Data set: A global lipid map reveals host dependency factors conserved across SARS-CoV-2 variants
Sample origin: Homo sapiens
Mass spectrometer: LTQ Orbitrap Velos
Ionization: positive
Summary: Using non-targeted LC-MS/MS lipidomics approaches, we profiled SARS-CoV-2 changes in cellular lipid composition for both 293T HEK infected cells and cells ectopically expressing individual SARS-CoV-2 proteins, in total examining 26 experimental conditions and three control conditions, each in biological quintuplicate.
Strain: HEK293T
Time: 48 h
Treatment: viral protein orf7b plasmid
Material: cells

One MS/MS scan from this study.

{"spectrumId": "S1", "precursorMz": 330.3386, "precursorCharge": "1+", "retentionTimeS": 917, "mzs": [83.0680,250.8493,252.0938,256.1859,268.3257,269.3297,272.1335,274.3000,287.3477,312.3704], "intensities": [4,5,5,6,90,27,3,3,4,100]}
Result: Ion formula probably C20H44NO2+. A better scan would help confirm this. Some main peaks are unassigned, so the spectrum may be mixed.
